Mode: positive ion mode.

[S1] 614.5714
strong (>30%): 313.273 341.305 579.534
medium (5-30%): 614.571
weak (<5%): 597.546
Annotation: Ion C37H76NO5+, likely [M+NH4]+ of C37H72O5; structure open. Class: Glycerolipids. Confidence 0.89. It comes off at 8.4 min.
Peak formulas, by exact mass: 614.571 C37H76NO5+ precursor; 597.546 C37H73O5+ (loss of NH3); 579.534 C37H71O4+ (loss of H2O + NH3); 341.305 C21H41O3+; 313.273 C19H37O3+

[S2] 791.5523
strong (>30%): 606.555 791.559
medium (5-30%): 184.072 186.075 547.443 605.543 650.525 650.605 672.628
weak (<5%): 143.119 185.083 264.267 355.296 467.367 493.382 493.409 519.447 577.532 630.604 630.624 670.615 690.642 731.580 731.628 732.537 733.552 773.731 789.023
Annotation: Likely the lipid PS 35:2 (C41H76NO10P, [M+NH4]+). Confidence 0.74. It comes off at 8.5 min.
Peak formulas, by exact mass: 791.559 C41H80N2O10P+ precursor; 606.555 C35H77NO4P+ (loss of C6H3NO6); 186.075 C8H12NO4+; 184.072 C5H15NO4P+

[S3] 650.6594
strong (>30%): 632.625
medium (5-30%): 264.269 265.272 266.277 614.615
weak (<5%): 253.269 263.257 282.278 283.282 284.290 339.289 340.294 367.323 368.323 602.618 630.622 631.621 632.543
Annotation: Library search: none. Tentative formulas, best first: C46H84N+, score 0.11. It comes off at 8.5 min.

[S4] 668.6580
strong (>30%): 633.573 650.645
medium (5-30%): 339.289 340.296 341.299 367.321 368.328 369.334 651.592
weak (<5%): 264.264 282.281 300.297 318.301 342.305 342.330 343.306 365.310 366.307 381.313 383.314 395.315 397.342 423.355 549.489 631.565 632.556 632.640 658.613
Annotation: Ion formula C42H86NO4+; adduct and structure open. It comes off at 8.7 min.

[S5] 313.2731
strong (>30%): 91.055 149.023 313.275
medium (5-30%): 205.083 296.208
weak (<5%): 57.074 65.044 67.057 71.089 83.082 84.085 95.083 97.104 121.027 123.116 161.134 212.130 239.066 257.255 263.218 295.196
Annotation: Ion formula probably C19H37O3+. Possibly formed in the source. It comes off at 8.8 min.

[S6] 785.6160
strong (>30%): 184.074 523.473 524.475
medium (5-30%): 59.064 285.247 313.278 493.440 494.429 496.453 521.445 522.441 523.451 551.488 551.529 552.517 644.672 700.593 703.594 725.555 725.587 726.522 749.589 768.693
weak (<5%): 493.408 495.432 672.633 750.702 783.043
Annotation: Likely the lipid PC O-36:4 (C44H82NO7P, [M+NH4]+). Confidence 0.74. It comes off at 8.9 min.
Peak formulas, by exact mass: 725.587 C43H82O6P+ (loss of CH4N2O); 725.555 C41H78N2O6P+ (loss of C3H8O); 551.488 C30H68N2O4P+; 184.074 C5H15NO4P+

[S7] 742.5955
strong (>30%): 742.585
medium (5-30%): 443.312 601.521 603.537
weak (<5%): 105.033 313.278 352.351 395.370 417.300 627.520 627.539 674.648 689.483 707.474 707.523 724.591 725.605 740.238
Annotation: Ion C46H80NO6+, likely [M+NH4]+ of C46H76O6; structure open. Confidence 0.75. It comes off at 9.0 min.
Structure candidates for C46H76O6 [M+NH4]+, most likely first: 0.14 1,3-bis[[(Z)-octadec-9-enoyl]oxy]propan-2-yl benzoate, CCCCCCCCC=CCCCCCCCC(=O)OCC(COC(=O)CCCCCCCC=CCCCCCCCC)OC(=O)c1ccccc1; 0.13 CCCCCCCCC=CCCCCCCCC(=O)OCC(COC(=O)c1ccccc1)OC(=O)CCCCCCCC=CCCCCCCCC (in silico); 0.05 CCCCCCCCC=CCCCCCCCC(=O)OCC(COc1ccc(C=O)cc1)OC(=O)CCCCCCCC=CCCCCCCCC; 0.68 something else
Peak formulas, by exact mass: 603.537 C39H71O4+ (loss of C7H9NO2); 601.521 C39H69O4+ (loss of C7H11NO2); 417.300 C26H41O4+; 105.033 C7H5O+

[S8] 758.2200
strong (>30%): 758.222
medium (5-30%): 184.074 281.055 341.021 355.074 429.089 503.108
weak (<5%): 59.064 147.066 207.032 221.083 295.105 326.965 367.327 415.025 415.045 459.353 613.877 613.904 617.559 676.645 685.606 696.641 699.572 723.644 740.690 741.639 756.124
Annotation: Likely siloxane background ion. Confidence 0.95. It comes off at 9.0 min.

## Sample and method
Species: Homo sapiens
Study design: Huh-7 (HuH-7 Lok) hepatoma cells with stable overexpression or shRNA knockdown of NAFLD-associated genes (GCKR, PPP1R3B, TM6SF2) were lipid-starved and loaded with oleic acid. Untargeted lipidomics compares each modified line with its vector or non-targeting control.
This injection: treatment: oleic acid 200 uM; strain: HuH-7 Lok; material: cultured hepatoma cells; method: positive mode QTOF lipidomics; medium: delipidated serum DMEM; genotype: GCKR wild-type overexpression; time: 24 h
Project: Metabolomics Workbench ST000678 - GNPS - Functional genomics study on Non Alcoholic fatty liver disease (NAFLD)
